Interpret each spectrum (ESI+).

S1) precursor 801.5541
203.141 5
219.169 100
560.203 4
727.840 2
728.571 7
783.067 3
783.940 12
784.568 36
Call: Tentatively Irganox 3114, CC(C)(C)c1cc(Cn2c(=O)n(Cc3cc(C(C)(C)C)c(O)c(C(C)(C)C)c3)c(=O)n(Cc3cc(C(C)(C)C)c(O)c(C(C)(C)C)c3)c2=O)cc(C(C)(C)C)c1O (C48H69N3O6, [M+NH4]+). This scan alone may not settle the call. Confidence 0.59. Retention time: 14.2 min.
Peak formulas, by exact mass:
  203.141 C9H19N2O3+
  219.169 C10H23N2O3+
Structure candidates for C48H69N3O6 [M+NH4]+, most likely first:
  Irganox 3114, CC(C)(C)c1cc(Cn2c(=O)n(Cc3cc(C(C)(C)C)c(O)c(C(C)(C)C)c3)c(=O)n(Cc3cc(C(C)(C)C)c(O)c(C(C)(C)C)c3)c2=O)cc(C(C)(C)C)c1O (0.59)
  none of these (0.41)

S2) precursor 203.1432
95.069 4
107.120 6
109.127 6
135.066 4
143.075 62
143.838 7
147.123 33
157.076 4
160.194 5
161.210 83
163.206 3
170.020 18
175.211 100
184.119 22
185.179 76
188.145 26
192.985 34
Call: Tentative composition C14H19O+. This scan alone may not settle the call. Much of the strong signal is not assigned to this ion. Retention time: 14.3 min.

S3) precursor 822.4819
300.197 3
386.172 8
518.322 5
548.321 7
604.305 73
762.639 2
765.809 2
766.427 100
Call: Tentative composition C48H69KN3O6+. Another ion of the same compound would help confirm this. Confidence 0.52. Retention time: 14.3 min.
Peak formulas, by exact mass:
  548.321 C37H42NO3+
  604.305 C34H47KNO6+

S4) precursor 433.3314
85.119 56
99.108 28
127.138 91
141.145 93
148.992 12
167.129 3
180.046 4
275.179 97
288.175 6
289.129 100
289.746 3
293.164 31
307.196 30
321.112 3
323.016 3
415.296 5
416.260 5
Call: Tentative composition C27H45O4+. This scan alone may not settle the call. Much of the strong signal is not assigned to this ion. Retention time: 14.3 min.

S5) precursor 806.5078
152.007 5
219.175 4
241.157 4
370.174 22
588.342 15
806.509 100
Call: Tentatively CC(C)Cc1cc(Cn2c(=O)n(Cc3cc(CC(C)C)c(O)c(C(C)(C)C)c3)c(=O)n(Cc3cc(CC(C)C)c(O)c(C(C)(C)C)c3)c2=O)cc(C(C)(C)C)c1O or a related isomer (C48H69N3O6, [M+Na]+). Class: Benzene and substituted derivatives. Confidence 0.51. Retention time: 14.4 min.
Peak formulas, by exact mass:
  152.007 C3H3N3NaO3+
  219.175 C15H23O+
  806.509 C48H69N3NaO6+ precursor
Structure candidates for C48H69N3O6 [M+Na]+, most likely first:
  Irganox 3114, CC(C)(C)c1cc(Cn2c(=O)n(Cc3cc(C(C)(C)C)c(O)c(C(C)(C)C)c3)c(=O)n(Cc3cc(C(C)(C)C)c(O)c(C(C)(C)C)c3)c2=O)cc(C(C)(C)C)c1O (0.30)
  CC(C)Cc1cc(Cn2c(=O)n(Cc3cc(CC(C)C)c(O)c(C(C)(C)C)c3)c(=O)n(Cc3cc(CC(C)C)c(O)c(C(C)(C)C)c3)c2=O)cc(C(C)(C)C)c1O (0.03)
  none of these (0.67)

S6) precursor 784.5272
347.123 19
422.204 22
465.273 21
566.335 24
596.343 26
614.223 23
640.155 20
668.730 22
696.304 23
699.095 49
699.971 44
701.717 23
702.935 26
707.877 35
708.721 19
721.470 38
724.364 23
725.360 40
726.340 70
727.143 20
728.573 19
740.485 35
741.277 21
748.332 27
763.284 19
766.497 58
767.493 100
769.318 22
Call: Tentative composition C48H70N3O6+. Another ion of the same compound would help confirm this. Retention time: 14.5 min.

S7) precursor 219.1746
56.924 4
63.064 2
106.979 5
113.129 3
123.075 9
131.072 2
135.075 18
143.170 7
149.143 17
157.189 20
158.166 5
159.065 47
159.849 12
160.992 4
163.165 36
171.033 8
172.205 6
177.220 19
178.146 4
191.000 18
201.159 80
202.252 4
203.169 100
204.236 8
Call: Tentative composition C15H23O+. This scan alone may not settle the call. Much of the strong signal is not assigned to this ion. Retention time: 14.5 min.

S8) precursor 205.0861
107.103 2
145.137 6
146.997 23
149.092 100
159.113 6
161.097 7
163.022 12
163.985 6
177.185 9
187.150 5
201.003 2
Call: Tentative composition C12H13O3+. Much of the strong signal is not assigned to this ion. Retention time: 14.6 min.

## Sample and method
Sample origin: Homo sapiens
Acquired on: LTQ Velos ETD
Study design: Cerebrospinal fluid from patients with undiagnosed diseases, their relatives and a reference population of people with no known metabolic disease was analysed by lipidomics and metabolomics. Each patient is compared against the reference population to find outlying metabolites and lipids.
Material: cerebrospinal fluid
Clinical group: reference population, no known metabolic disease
Method: LC-MS/MS lipidomics, positive mode
Data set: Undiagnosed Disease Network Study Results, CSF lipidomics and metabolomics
